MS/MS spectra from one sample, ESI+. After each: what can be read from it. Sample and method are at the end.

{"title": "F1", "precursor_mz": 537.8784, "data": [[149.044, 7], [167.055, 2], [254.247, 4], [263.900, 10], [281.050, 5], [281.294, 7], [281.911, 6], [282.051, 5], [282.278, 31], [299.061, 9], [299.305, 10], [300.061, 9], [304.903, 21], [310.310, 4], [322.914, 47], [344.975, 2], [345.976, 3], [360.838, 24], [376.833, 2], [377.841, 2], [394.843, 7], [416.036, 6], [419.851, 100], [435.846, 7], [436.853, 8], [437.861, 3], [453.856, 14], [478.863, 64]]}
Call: Likely inorganic or metal-containing ion. (p = 0.80). Retention 83.0 min.

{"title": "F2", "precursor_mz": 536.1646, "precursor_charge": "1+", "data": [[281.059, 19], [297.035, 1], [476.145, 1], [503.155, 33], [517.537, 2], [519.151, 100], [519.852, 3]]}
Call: Likely siloxane background ion. This scan alone may not settle the call. (p = 0.93). Retention 83.2 min.

{"title": "F3", "precursor_mz": 461.3618, "precursor_charge": "1+", "data": [[106.896, 5], [109.101, 6, "C8H13+"], [123.041, 6], [135.116, 4, "C10H15+"], [145.888, 4], [149.023, 100, "C8H5O3+"], [195.099, 7], [243.759, 4], [255.119, 15], [269.134, 7], [284.788, 4], [329.158, 9], [387.169, 5], [461.363, 15, "precursor"]]}
Call: C29H49O4+; most likely C29H48O4 as [M+H]+. No structure assigned. Class: Benzene and substituted derivatives. This scan alone may not settle the call. (p = 0.91). Retention 83.3 min.
Candidates for C29H48O4 [M+H]+, with the chance of each: 21% 1-O-decyl 2-O-undecyl benzene-1,2-dicarboxylate, CCCCCCCCCCCOC(=O)c1ccccc1C(=O)OCCCCCCCCCC; 10% 2-henicosoxycarbonylbenzoic acid, CCCCCCCCCCCCCCCCCCCCCOC(=O)c1ccccc1C(=O)O; 69% something else

{"title": "F4", "precursor_mz": 240.2318, "precursor_charge": "1+", "data": [[100.082, 36], [123.167, 5], [136.178, 1], [141.131, 10], [155.003, 5], [156.140, 1], [164.208, 16], [168.187, 3], [170.093, 1], [180.195, 18], [181.195, 100, "C13H25+ loss of C2H5NO"], [182.168, 3], [184.033, 1], [194.120, 1], [196.243, 2], [198.196, 7], [205.241, 1], [206.224, 2], [212.031, 1], [222.191, 14], [223.244, 13]]}
Call: Tentative composition C15H30NO+. (p = 0.70). Retention 83.3 min.

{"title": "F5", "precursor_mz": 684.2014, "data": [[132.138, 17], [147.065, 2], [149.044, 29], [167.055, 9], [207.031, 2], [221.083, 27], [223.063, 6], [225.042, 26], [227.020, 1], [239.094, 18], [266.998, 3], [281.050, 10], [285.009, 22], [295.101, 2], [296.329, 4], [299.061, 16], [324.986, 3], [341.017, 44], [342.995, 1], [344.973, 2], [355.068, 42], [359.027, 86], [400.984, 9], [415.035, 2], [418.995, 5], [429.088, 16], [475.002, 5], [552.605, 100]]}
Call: Likely siloxane background ion. (p = 0.95). Retention 83.5 min.

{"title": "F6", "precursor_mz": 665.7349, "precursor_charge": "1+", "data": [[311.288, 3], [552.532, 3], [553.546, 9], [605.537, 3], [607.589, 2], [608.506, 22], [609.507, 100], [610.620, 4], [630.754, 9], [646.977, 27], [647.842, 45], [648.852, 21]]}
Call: Likely inorganic or metal-containing ion. This scan alone may not settle the call. (p = 0.76). Retention 83.5 min.

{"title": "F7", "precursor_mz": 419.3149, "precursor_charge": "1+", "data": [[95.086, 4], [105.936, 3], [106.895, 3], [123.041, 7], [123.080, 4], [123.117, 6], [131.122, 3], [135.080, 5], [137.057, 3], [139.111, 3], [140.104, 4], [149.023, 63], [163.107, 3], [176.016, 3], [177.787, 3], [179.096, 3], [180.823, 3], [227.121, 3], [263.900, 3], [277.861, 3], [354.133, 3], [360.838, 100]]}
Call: C26H43O4+; most likely C26H42O4 as [M+H]+. No structure assigned. Much of the strong signal is not assigned to this ion. Retention 83.8 min.

{"title": "F8", "precursor_mz": 337.2119, "data": [[95.085, 70, "C7H11+"], [106.896, 42], [109.101, 96, "C8H13+"], [121.100, 43, "C9H13+"], [123.080, 44, "C8H11O+"], [123.117, 100, "C9H15+"], [135.036, 36], [137.133, 43, "C10H17+"], [155.068, 33], [187.156, 28], [249.143, 31], [252.230, 43], [253.917, 35], [319.252, 36]]}
Call: Tentative composition C18H29N2O4+. (p = 0.61). Retention 83.9 min.

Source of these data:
Organism: Homo sapiens
Mass spectrometer: LTQ Orbitrap Velos
Preparation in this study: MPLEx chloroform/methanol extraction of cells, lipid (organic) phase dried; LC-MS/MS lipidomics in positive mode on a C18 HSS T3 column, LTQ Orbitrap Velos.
This injection: treatment: mock infection (control); method: lipidomics LC-MS/MS, HSST3 column, positive mode; material: primary lung fibroblasts; time: 12 h
Data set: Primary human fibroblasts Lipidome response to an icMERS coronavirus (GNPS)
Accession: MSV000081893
